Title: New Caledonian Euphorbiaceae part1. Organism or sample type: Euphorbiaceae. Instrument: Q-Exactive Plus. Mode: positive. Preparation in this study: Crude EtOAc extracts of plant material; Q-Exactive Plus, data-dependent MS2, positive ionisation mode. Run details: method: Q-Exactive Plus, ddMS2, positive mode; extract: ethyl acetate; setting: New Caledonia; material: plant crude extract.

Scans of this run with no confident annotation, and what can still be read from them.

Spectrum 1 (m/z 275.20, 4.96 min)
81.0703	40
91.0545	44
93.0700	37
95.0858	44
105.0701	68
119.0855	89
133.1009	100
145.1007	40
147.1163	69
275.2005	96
Low-mass fragments fit 119.0855 C9H11+, 105.0701 C8H9+, 95.0858 C7H11+, 93.0700 C7H9+, 91.0545 C7H7+, 81.0703 C6H9+. Often a marker: 91.0545 (benzyl or tropylium); isomers are possible. No confident formula. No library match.

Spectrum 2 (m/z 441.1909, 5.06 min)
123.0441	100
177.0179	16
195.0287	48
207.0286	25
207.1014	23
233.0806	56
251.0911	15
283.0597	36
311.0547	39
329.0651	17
Low-mass fragments fit 123.0441 C7H7O2+. No confident formula. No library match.

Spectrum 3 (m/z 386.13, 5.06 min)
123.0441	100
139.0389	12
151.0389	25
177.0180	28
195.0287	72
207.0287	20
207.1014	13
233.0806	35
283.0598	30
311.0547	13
Tentative composition C21H21O7+. What was isolated is the M+1 isotope of that ion. Confidence 0.84.

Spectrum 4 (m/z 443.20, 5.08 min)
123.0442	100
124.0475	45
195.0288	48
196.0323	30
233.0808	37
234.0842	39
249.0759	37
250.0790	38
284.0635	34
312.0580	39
Low-mass fragments fit 123.0442 C7H7O2+. No confident formula. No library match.

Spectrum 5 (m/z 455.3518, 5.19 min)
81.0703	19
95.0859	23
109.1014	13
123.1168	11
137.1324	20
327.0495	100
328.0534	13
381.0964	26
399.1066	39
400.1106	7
Low-mass fragments fit 137.1324 C10H17+, 123.1168 C9H15+, 109.1014 C8H13+, 95.0859 C7H11+, 81.0703 C6H9+. No confident formula. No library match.

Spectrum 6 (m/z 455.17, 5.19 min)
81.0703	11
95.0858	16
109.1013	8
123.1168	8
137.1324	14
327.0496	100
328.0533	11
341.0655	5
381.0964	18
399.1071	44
Low-mass fragments fit 137.1324 C10H17+, 123.1168 C9H15+, 109.1013 C8H13+, 95.0858 C7H11+, 81.0703 C6H9+. No confident formula. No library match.

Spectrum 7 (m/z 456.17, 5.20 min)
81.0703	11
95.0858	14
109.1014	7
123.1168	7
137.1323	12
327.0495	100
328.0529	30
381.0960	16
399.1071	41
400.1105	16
Low-mass fragments fit 137.1323 C10H17+, 123.1168 C9H15+, 109.1014 C8H13+, 95.0858 C7H11+, 81.0703 C6H9+. No confident formula. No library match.

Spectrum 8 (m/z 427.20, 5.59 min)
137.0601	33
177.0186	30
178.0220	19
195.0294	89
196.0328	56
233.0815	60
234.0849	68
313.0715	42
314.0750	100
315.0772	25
Low-mass fragments fit 137.0601 C8H9O2+. No confident formula. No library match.

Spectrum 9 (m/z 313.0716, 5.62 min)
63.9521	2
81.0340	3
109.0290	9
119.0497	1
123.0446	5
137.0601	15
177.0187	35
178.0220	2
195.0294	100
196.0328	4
Low-mass fragments fit 123.0446 C7H7O2+, 109.0290 C6H5O2+. No confident formula. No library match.

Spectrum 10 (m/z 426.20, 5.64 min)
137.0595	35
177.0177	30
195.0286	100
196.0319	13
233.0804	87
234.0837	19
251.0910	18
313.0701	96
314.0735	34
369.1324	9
No confident formula. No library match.

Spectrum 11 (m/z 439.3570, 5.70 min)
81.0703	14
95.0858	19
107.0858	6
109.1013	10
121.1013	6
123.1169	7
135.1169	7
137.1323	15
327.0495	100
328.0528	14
Low-mass fragments fit 137.1323 C10H17+, 123.1169 C9H15+, 109.1013 C8H13+, 107.0858 C8H11+, 95.0858 C7H11+, 81.0703 C6H9+. No confident formula. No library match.

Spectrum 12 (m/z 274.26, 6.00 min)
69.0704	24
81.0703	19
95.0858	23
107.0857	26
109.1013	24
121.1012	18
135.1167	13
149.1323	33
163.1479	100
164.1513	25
Tentative composition C20H33+. What was isolated is the M+1 isotope of that ion. Confidence 0.76.

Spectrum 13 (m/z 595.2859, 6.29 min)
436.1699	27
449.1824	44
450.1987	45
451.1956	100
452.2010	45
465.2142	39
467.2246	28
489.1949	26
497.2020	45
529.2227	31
No confident formula. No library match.

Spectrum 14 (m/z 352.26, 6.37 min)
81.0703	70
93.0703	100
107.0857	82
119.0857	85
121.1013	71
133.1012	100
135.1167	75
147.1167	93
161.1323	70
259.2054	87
Low-mass fragments fit 161.1323 C12H17+, 147.1167 C11H15+, 119.0857 C9H11+, 107.0857 C8H11+, 93.0703 C7H9+, 81.0703 C6H9+. No confident formula. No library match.

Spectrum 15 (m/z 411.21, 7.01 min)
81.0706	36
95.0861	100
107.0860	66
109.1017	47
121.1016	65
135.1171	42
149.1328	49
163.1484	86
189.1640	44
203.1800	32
Low-mass fragments fit 163.1484 C12H19+, 149.1328 C11H17+, 109.1017 C8H13+, 107.0860 C8H11+, 95.0861 C7H11+. No confident formula. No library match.
